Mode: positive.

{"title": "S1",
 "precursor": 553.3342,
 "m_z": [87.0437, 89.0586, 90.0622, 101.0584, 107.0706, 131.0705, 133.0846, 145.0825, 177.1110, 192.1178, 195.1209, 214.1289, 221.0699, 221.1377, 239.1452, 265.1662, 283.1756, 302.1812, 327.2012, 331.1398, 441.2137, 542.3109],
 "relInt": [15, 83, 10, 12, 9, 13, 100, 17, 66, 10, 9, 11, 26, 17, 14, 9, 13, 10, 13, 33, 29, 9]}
Fragments with one fitting formula: 89.0586 C4H9O2+, 87.0437 C4H7O2+. Commonly read as 89.0586 (polyethylene glycol unit), though other structures fit. Eluted at 3.4 min.

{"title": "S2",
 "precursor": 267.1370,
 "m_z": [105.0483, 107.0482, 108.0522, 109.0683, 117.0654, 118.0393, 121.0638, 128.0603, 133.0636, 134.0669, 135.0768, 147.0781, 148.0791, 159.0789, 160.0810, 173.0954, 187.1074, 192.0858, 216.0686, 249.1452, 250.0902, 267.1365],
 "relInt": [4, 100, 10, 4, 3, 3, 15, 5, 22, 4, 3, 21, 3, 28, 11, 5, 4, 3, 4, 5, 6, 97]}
Best ion formula, uncertain: C18H19O2+. A better scan would help confirm this. Eluted at 3.5 min.
Ranked candidates for C18H22O4 [M+H-2H2O]+: Enterodiol, OCC(Cc1cccc(O)c1)C(CO)Cc1cccc(O)c1: 15%; none of these: 85%

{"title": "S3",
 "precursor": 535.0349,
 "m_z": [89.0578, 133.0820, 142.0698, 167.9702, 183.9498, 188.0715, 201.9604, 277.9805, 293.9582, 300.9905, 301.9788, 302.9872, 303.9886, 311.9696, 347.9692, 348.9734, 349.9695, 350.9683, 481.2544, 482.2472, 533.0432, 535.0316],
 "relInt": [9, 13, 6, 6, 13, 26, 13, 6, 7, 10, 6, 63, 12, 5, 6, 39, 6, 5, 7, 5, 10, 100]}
Fragments with one fitting formula: 89.0578 C4H9O2+. Eluted at 3.8 min.

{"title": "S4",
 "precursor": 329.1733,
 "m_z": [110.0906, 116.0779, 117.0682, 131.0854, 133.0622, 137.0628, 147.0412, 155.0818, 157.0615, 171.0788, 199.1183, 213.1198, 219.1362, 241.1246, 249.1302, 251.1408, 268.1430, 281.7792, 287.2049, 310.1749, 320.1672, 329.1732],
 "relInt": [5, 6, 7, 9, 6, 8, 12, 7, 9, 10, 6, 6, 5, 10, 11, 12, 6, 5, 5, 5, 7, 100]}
Best ion formula, uncertain: C20H25O4+. A better scan would help confirm this. Eluted at 3.8 min.

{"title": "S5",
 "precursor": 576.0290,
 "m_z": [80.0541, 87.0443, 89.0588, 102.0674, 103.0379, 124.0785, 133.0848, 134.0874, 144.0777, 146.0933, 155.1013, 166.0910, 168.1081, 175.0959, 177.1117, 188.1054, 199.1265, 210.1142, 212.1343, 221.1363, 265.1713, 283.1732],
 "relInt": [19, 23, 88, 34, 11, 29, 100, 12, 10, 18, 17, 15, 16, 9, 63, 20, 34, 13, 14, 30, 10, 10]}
Fragments with one fitting formula: 103.0379 C4H7O3+, 89.0588 C4H9O2+, 87.0443 C4H7O2+. Commonly read as 89.0588 (polyethylene glycol unit), though other structures fit. Eluted at 3.9 min.

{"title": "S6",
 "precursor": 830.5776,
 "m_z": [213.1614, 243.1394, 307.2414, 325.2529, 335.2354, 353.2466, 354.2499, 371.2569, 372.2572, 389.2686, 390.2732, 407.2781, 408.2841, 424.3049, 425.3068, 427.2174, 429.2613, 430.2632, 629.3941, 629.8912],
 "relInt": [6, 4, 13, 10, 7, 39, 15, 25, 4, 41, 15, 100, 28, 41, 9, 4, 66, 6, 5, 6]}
[2M+NH4]+ of C24H38O5; best candidate, uncertain: 3-alpha-7-beta-12-keto, CC(CCC(=O)O)C1CCC2C3C(O)CC4CC(O)CCC4(C)C3CC(=O)C12C. This ion alone may not settle the call. Eluted at 3.9 min.

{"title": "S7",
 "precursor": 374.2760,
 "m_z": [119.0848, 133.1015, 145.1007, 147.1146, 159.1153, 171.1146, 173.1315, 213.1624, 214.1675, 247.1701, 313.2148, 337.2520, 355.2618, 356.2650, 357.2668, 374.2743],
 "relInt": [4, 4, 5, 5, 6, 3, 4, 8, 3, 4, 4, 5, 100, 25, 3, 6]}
Ranked ion formulas (unconfirmed): C22H36N3O2+ (score 0.60, explains 93%). The first would be C22H35N3O2 as [M+H]+. Under C22H36N3O2+: fragments: 213.1624 C16H21+, 159.1153 C12H15+. Eluted at 4.1 min.

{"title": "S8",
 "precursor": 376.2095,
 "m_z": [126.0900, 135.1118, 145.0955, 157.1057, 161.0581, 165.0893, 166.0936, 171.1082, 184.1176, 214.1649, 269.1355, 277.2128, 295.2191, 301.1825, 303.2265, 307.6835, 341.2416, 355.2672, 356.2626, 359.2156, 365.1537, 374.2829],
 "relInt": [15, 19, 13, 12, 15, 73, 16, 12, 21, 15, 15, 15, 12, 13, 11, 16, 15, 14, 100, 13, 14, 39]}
Fragments with one fitting formula: 145.0955 C6H13N2O2+. Eluted at 4.1 min.

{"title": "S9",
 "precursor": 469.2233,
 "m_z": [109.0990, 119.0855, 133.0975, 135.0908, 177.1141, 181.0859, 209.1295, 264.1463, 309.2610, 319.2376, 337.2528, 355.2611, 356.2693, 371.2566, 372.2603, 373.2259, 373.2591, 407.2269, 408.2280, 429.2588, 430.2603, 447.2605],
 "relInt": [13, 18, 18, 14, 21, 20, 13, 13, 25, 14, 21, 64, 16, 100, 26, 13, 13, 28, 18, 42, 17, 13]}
Fragments with one fitting formula: 119.0855 C9H11+. Eluted at 4.1 min.

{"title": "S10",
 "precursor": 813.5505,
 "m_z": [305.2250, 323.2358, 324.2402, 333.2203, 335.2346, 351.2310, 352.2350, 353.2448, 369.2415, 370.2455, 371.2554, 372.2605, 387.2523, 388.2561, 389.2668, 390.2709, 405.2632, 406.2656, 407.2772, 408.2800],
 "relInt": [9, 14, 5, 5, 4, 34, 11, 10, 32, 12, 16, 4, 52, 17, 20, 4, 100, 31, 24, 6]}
Best ion formula, uncertain: C48H77O10+. This ion alone may not settle the call. Eluted at 4.1 min.

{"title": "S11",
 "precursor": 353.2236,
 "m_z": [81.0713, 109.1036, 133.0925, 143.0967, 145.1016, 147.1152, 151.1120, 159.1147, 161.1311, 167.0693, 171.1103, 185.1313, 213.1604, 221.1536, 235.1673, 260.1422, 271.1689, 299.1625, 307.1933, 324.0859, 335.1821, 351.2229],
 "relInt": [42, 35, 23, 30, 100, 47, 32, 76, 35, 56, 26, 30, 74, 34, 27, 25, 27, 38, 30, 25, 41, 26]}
Ranked ion formulas (unconfirmed): C19H33N2O2S+ (score 0.09, explains 62%). Fragments with one fitting formula: 151.1120 C10H15O+. Eluted at 4.2 min.

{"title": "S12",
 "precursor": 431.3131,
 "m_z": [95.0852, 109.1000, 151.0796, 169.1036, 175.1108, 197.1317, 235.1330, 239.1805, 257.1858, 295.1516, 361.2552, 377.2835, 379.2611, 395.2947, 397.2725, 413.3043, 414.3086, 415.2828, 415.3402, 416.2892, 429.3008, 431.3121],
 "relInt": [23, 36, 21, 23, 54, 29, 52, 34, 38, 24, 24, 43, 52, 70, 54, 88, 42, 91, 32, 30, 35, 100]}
Best ion formula, uncertain: C27H43O4+. A better scan would help confirm this. Eluted at 4.3 min.

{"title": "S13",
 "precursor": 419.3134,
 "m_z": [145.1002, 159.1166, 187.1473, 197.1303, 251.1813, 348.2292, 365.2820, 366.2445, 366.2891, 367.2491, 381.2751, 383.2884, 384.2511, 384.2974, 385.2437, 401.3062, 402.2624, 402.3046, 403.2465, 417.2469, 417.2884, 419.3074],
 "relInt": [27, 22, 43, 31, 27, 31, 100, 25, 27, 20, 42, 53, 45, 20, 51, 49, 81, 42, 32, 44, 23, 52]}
Mass differences fit 3 H2O to 365.2820. Fragments with one fitting formula: 159.1166 C12H15+, 145.1002 C11H13+. Eluted at 4.3 min.

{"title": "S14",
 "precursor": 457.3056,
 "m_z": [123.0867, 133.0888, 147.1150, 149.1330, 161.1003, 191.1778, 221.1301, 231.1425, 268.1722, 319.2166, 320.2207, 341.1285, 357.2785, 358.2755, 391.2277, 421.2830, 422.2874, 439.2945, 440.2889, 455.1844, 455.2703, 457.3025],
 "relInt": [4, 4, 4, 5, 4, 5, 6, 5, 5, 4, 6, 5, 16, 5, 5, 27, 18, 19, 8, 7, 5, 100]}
Assigned ions: 439.2945 C27H39N2O3+, 421.2830 C27H37N2O2+, 357.2785 C24H37O2+. Best ion formula, uncertain: C27H41N2O4+. Eluted at 4.3 min.

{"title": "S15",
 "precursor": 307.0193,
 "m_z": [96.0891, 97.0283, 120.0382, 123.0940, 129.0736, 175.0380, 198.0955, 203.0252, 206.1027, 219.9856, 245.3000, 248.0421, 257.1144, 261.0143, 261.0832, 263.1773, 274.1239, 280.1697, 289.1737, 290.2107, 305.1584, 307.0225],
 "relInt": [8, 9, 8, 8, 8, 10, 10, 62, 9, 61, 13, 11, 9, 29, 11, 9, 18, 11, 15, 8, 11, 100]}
Ranked ion formulas (unconfirmed): C13H11N2O3S2+ (score 0.28, explains 36%). Mass differences fit CH2O2 to 261.0143. Eluted at 4.3 min.

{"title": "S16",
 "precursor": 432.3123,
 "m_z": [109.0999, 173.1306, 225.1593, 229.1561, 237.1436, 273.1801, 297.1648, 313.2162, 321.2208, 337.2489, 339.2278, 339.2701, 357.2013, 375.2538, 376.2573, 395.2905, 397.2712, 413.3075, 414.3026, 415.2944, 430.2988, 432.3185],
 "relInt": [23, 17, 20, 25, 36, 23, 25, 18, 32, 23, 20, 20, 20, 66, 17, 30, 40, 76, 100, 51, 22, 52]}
Mass differences fit H2O to 414.3026. Eluted at 4.3 min.

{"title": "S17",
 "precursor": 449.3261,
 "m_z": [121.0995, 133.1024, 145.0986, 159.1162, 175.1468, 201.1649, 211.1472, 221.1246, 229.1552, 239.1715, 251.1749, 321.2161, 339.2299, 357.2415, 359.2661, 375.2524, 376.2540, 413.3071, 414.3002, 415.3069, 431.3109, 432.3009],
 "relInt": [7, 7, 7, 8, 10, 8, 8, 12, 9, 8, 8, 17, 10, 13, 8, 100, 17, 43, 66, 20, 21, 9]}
Fragment formulas: 431.3109 C27H43O4+, 375.2524 C23H35O4+, 211.1472 C16H19+, 175.1468 C13H19+, 159.1162 C12H15+, 121.0995 C9H13+. Best ion formula, uncertain: C27H45O5+. Eluted at 4.3 min.

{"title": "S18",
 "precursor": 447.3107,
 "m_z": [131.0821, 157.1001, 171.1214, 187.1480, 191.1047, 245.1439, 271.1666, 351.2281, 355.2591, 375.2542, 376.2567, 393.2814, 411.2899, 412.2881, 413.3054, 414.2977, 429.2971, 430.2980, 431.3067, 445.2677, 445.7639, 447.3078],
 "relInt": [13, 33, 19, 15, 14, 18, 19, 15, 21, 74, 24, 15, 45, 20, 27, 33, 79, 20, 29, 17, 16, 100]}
Main product ions: 429.2971 C27H41O4+, 411.2899 C27H39O3+, 375.2542 C23H35O4+, 355.2591 C24H35O2+, 271.1666 C18H23O2+, 157.1001 C12H13+. Composition C27H43O5+; not identified further. Eluted at 4.3 min.

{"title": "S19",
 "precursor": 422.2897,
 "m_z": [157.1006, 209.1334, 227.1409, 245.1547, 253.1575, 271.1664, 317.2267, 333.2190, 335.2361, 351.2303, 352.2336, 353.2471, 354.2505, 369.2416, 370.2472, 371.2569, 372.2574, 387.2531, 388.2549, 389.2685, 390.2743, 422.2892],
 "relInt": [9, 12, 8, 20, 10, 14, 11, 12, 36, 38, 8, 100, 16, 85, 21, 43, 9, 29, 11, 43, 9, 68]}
Main product ions: 369.2416 C24H33O3+, 351.2303 C24H31O2+. C24H40NO5+; most likely C24H36O5 as [M+NH4]+. No structure assigned. Eluted at 4.3 min.

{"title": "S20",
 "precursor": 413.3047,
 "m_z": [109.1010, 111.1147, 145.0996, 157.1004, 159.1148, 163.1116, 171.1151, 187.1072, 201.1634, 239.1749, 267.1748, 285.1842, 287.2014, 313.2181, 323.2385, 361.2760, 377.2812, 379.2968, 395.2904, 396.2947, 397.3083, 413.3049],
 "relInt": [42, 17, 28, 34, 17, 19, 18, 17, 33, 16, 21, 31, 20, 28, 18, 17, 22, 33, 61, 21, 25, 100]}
Best ion formula, uncertain: C27H41O3+. A better scan would help confirm this. Eluted at 4.5 min.

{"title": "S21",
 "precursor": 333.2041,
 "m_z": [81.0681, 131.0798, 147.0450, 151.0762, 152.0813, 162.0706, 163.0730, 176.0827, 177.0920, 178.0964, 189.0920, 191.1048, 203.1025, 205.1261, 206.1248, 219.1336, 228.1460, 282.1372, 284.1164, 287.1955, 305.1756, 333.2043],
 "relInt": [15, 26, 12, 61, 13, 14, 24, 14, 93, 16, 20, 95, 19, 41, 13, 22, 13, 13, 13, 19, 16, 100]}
Main product ions: 305.1756 C18H25O4+, 191.1048 C12H15O2+, 81.0681 C6H9+. Best ion formula, uncertain: C20H29O4+. Eluted at 4.5 min.

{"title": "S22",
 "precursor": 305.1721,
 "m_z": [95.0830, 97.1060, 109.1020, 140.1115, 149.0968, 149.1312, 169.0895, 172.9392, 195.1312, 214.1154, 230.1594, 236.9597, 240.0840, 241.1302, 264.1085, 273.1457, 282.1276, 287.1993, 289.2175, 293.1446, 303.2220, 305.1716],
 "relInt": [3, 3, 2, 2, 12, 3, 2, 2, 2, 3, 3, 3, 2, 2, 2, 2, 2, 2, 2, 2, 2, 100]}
Mass differences fit CH4O to 273.1457. Fragments with one fitting formula: 109.1020 C8H13+. Eluted at 4.5 min.

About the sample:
Organism: Homo sapiens
Instrument: maXis
Study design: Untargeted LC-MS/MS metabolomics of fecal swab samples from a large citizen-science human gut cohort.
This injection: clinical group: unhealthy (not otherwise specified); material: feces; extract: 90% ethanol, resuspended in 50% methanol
Title: AmericanGut3K dataset
Keywords: Fecal
Accession: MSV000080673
